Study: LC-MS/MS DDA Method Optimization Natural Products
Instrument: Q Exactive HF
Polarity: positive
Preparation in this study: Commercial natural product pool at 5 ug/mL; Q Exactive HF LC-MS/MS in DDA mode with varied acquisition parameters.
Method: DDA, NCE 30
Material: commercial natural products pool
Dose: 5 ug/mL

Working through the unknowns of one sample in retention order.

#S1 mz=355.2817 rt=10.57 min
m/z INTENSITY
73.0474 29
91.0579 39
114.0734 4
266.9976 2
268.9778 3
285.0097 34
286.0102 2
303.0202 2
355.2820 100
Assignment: Reads as siloxane background ion. This scan alone may not settle the call.

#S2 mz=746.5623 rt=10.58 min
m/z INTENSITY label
52.0818 5
74.0970 22
87.0449 6 C4H7O2+
89.0602 100 C4H9O2+
109.0094 4
125.0959 22 C8H13O+
126.1002 9
133.0860 45 C6H13O3+
177.1137 6
183.0586 5
188.0303 4
211.9351 4
265.1806 5 C16H25O3+
266.1847 6
294.1206 4
303.3261 14
327.7521 4
335.8308 5
Assignment: Ion formula probably C37H80NO13+. Class: Organooxygen compounds.

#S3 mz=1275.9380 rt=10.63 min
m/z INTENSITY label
100.1124 42 C6H14N+
114.0915 20 C6H12NO+
142.0862 43 C7H12NO2+
156.1019 53 C8H14NO2+
156.1383 27 C9H18NO+
166.1226 29 C10H16NO+
171.1492 26 C9H19N2O+
194.1176 35 C11H16NO2+
199.1440 69 C10H19N2O2+
210.1488 36 C12H20NO2+
212.1281 33 C11H18NO3+
224.1643 100 C13H22NO2+
270.1812 21 C13H24N3O3+
298.2122 70 C15H28N3O3+
322.2122 26 C17H28N3O3+
323.2326 36 C18H31N2O3+
397.2802 30
425.3119 68
Assignment: [M+NH4]+ of C66H119N11O12; a weak lead is CC=CCC(C)C(O)C1C(=O)NC(CC)C(=O)N(C)C(CC(C)C)C(=O)N(C)C(CC(C)C)C(=O)NC(C(C)C)C(=O)N(C)C(CC(C)C)C(=O)NC(C)C(=O)NC(C)C(=O)N(C)C(CC(C)C)C(=O)N(C)C(CC(C)C)C(=O)N(C)C(C(C)C)C(=O)N1C or something close to it.
Structure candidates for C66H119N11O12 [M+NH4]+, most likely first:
- CC=CCC(C)C(O)C1C(=O)NC(CC)C(=O)N(C)C(CC(C)C)C(=O)N(C)C(CC(C)C)C(=O)NC(C(C)C)C(=O)N(C)C(CC(C)C)C(=O)NC(C)C(=O)NC(C)C(=O)N(C)C(CC(C)C)C(=O)N(C)C(CC(C)C)C(=O)N(C)C(C(C)C)C(=O)N1C 0.05
- CC=CCC(C)C(O)C1C(=O)NC(CC)C(=O)N(C)CC(=O)N(C)C(CC(C)C)C(=O)NC(C(C)C)C(=O)N(C)C(CC(C)C)C(=O)N(C)C(C)C(=O)N(C)C(C)C(=O)N(C)C(CCCC(C)C)C(=O)N(C)C(CC(C)C)C(=O)N(C)C(C(C)C)C(=O)N1C 0.05
- other 0.90
